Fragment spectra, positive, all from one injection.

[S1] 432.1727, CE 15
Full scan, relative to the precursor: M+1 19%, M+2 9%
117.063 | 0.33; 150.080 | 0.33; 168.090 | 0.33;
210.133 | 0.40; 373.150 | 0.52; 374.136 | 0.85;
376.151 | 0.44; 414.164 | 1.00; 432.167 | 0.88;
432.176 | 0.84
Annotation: Precursor loses H2O to 414.164. Retention 755 s.

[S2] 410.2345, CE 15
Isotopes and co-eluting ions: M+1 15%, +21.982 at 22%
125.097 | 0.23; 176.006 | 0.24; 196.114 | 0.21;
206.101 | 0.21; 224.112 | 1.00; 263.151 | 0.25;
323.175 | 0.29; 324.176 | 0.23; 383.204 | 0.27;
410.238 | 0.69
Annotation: Fragments with one fitting formula: 125.097 C8H13O+. Retention 756 s.

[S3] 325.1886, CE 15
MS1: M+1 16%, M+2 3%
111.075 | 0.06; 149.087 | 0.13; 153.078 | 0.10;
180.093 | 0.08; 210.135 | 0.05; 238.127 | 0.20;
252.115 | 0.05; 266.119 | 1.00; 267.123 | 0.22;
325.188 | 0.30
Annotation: Ranked ion formulas (unconfirmed): C20H25N2O2+ (58% of fragment height). Retention 759 s.

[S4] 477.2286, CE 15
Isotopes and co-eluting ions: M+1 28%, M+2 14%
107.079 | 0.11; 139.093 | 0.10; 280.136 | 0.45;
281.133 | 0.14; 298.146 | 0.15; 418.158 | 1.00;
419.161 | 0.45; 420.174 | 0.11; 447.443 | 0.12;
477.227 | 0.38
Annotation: Precursor loses C3H9N to 418.158. Fragments with one fitting formula: 107.079 C3H11N2O2+. Retention 761 s.

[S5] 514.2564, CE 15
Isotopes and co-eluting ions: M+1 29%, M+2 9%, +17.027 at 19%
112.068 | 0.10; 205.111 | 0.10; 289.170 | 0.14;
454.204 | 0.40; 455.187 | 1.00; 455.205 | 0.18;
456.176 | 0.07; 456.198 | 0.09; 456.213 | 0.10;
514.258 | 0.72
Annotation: Ranked ion formulas (unconfirmed): C24H40N3O7S+ (85% of fragment height). Retention 762 s.

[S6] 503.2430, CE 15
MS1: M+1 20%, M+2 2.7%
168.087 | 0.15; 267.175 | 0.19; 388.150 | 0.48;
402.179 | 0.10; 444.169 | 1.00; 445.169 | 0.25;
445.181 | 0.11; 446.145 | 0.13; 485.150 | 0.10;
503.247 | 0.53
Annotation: Precursor loses C3H9N to 444.169. Retention 763 s.

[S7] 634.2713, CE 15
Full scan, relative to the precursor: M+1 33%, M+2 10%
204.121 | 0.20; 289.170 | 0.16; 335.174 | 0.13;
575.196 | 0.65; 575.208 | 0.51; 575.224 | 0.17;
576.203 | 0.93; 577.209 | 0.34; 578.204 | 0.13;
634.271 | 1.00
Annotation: Precursor loses C4H8 to 578.204, C3H9N to 575.196. Retention 764 s.

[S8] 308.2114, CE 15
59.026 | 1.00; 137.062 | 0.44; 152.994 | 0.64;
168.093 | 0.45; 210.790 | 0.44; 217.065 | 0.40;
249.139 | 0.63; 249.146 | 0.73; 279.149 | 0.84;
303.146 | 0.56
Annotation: Precursor loses C3H9N to 249.139. The spectrum may be mixed. Retention 766 s.

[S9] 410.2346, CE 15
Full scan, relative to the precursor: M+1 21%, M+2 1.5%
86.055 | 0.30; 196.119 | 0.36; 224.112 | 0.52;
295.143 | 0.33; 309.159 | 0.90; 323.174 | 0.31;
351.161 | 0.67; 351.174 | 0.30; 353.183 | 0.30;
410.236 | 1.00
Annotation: Precursor loses C3H9N to 351.161. Ranked ion formulas (unconfirmed): C18H36NO9+ (69% of fragment height). Retention 767 s.

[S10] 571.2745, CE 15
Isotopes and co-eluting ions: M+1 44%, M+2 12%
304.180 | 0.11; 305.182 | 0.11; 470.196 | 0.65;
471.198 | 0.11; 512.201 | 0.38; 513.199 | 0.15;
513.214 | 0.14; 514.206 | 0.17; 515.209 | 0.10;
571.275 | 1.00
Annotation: Precursor loses C4H8 to 515.209, C3H9N to 512.201. Retention 772 s.

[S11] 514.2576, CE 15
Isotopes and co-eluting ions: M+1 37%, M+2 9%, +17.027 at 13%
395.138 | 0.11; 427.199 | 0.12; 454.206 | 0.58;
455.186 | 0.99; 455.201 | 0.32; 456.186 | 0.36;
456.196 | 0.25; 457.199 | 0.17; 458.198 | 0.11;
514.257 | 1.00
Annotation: Precursor loses C4H8 to 458.198, C3H9N to 455.186. Retention 773 s.

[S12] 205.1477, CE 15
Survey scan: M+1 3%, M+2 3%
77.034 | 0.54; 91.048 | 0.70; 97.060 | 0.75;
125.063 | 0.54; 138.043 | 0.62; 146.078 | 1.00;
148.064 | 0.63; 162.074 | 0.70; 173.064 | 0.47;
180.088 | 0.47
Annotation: No confident match or formula. Retention 774 s.

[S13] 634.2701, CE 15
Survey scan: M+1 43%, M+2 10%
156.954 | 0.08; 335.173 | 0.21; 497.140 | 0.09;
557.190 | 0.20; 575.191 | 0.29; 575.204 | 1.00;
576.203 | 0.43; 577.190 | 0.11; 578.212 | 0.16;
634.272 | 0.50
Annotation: Precursor loses C4H8 to 578.212, C3H9N to 575.191. Retention 775 s.

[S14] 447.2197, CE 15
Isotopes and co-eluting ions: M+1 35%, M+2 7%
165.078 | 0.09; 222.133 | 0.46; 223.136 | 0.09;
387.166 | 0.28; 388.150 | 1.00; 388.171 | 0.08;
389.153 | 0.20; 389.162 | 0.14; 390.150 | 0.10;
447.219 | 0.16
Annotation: Ranked ion formulas (unconfirmed): C26H31N4OS+ (83% of fragment height). Retention 775 s.

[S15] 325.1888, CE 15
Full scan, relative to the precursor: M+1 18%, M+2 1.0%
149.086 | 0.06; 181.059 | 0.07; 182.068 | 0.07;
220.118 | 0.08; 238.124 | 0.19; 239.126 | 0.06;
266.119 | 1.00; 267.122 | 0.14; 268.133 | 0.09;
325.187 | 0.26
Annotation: Ranked ion formulas (unconfirmed): C20H25N2O2+ (68% of fragment height). Retention 779 s.

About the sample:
MS platform: Waters SYNAPT G2-S
